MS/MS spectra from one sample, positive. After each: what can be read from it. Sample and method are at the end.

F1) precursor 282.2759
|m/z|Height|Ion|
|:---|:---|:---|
|83.085|44|C6H11+|
|93.070|34|C7H9+|
|100.077|27|C5H10NO+|
|109.095|43||
|128.106|78|C7H14NO+|
|137.130|45||
|149.135|27||
|150.097|18||
|165.095|38||
|191.159|34||
|191.179|37||
|240.221|22||
|243.143|46||
|247.244|100|C18H31+ (H2O + NH3 lost)|
|265.181|36||
|265.221|36||
|265.250|62|C18H33O+ (NH3 lost)|
|266.249|62|C17H32NO+ (CH4 lost)|
ID: A weak lead: FA 18:1 amide, C18H35NO, [M+H]+. A better scan would help confirm this. Elutes at 7.2 min.

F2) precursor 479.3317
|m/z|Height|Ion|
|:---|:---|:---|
|89.065|12||
|123.078|14|C6H12NaO+|
|177.112|12||
|182.087|11||
|183.102|8|C10H15O3+|
|199.094|8|C8H16NaO4+|
|207.060|9||
|207.099|100|C10H16NaO3+|
|208.082|12||
|229.195|9||
|240.147|9||
|268.145|8||
|283.159|11||
|283.185|15|C14H28NaO4+|
|284.267|8||
|311.164|13||
|331.223|8|C19H32NaO3+|
|416.365|8||
|423.189|12||
|461.347|10||
|477.227|15||
|479.333|48|precursor|
ID: C26H48NaO6+; most likely C26H48O6 as [M+Na]+. No structure assigned. A better scan would help confirm this. Elutes at 7.2 min.

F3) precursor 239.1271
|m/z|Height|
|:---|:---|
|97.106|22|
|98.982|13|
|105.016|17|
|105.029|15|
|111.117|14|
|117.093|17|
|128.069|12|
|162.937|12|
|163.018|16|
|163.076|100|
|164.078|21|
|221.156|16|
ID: Best ion formula, uncertain: C13H19O4+. Elutes at 7.4 min.

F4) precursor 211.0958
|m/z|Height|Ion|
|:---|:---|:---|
|105.037|26||
|149.058|100|C9H9O2+ (C2H6O2 lost)|
|150.064|14||
|169.123|19||
|180.013|10||
ID: Tentatively 2-(2-Hydroxyethoxy)ethyl benzoate, O=C(OCCOCCO)c1ccccc1 (C11H14O4, [M+H]+). Elutes at 7.3 min.
Possible structures for C11H14O4 [M+H]+ (probability): 2-(2-Hydroxyethoxy)ethyl benzoate, O=C(OCCOCCO)c1ccccc1, p=0.52; 2-hydroxyethyl 4-ethoxybenzoate, CCOc1ccc(C(=O)OCCO)cc1 (in silico), p=0.03; something else, p=0.45

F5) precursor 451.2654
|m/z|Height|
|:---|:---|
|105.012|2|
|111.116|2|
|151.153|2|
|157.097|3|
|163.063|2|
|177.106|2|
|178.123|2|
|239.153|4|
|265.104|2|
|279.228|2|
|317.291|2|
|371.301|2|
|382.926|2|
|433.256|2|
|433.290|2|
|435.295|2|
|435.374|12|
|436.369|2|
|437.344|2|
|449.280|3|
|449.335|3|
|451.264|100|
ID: Composition C23H40NaO7+; not identified further. Another ion of the same compound would help confirm this. Elutes at 7.1 min.

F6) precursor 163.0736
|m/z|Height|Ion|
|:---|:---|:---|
|105.034|60|C7H5O+ (C3H6O lost)|
|135.046|11|C8H7O2+ (C2H4 lost)|
|163.076|100|precursor|
ID: Composition C10H11O2+; not identified further. A better scan would help confirm this. Elutes at 7.3 min.
Possible structures for C10H10O2 [M+H]+ (probability): Benzoylacetone, CC(=O)CC(=O)c1ccccc1, p=0.45; Allyl benzoate, C=CCOC(=O)c1ccccc1, p=0.12; something else, p=0.43

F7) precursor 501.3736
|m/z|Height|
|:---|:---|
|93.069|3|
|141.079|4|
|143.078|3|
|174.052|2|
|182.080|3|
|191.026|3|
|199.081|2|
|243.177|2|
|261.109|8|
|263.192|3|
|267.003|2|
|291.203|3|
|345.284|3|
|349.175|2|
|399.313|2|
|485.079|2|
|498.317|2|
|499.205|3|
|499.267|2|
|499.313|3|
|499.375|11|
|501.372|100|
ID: Best ion formula, uncertain: C26H54NaO7+. Another ion of the same compound would help confirm this. Elutes at 7.0 min.

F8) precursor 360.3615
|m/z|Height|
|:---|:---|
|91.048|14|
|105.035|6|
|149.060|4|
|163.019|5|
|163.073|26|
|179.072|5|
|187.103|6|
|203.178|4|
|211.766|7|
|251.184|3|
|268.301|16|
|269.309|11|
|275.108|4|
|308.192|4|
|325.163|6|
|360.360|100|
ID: Best ion formula, uncertain: C25H46N+. Elutes at 7.3 min.

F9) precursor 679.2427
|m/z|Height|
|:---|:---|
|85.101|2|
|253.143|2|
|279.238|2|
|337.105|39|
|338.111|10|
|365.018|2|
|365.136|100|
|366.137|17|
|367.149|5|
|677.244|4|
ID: Unknown. Elutes at 7.3 min.

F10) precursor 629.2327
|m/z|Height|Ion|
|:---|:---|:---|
|133.077|1||
|163.071|1||
|177.106|2||
|261.109|15|C15H17O4+|
|262.107|3||
|311.253|2||
|325.124|2|C23H17O2+|
|325.152|2|C13H25O9+|
|325.198|13||
|326.189|2||
|327.198|1|C21H27O3+|
|331.155|1|C19H23O5+|
|337.112|2|C13H21O10+|
|338.097|2||
|409.122|9||
|410.123|4||
|507.200|8|C29H31O8+|
|508.207|3||
|611.467|3||
|627.370|1||
|627.409|2||
|629.235|100|precursor|
ID: Best ion formula, uncertain: C36H37O10+. Another ion of the same compound would help confirm this. Elutes at 7.0 min.

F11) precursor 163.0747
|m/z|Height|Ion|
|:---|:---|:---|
|101.105|5||
|105.032|70|C7H5O+ (C3H6O lost)|
|163.074|100|precursor|
ID: Composition C10H11O2+; not identified further. A better scan would help confirm this. Elutes at 7.2 min.
Possible structures (probability): Allyl benzoate, C=CCOC(=O)c1ccccc1 as [M+H]+, p=0.34; Benzoylacetone, CC(=O)CC(=O)c1ccccc1 as [M+H]+, p=0.10; 3-hydroxypropyl benzoate, O=C(OCCCO)c1ccccc1 as [M+H-H2O]+, p=0.05; something else, p=0.51

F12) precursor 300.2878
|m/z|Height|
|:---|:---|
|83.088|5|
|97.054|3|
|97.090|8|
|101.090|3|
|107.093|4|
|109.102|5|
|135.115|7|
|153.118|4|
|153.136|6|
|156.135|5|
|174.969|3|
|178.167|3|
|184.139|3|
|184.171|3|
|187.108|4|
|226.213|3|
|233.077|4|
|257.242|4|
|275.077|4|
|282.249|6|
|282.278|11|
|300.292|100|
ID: Best ion formula, uncertain: C18H38NO2+. Elutes at 7.2 min.

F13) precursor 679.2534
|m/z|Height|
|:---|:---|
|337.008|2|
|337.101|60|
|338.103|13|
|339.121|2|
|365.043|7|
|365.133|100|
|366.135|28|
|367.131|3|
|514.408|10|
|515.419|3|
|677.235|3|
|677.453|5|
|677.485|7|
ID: Tentative formulas, best first: C40H39O10+, score 0.33. Elutes at 7.3 min.

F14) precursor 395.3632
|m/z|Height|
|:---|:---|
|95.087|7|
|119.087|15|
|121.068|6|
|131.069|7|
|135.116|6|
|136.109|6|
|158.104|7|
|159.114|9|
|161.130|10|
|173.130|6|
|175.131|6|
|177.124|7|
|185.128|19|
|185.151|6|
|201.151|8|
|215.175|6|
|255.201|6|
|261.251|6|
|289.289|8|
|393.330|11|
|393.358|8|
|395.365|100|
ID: Best ion formula, uncertain: C29H47+. A better scan would help confirm this. Elutes at 7.3 min.

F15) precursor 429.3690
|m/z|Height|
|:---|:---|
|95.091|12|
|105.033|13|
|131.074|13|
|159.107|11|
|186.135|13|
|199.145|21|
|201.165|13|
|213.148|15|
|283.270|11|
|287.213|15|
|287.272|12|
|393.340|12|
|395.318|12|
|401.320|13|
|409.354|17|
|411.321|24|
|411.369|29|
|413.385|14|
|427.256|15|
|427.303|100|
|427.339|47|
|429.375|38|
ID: Best ion formula, uncertain: C29H49O2+. A better scan would help confirm this. Some main peaks are unassigned, so the spectrum may be mixed. Elutes at 7.3 min.

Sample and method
Species: Homo sapiens
MS platform: maXis
Extract: 80% methanol
Method: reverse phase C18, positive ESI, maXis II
Material: skin swab
Treatment: decomposition of donor body outdoors
Clinical group: deceased
Study: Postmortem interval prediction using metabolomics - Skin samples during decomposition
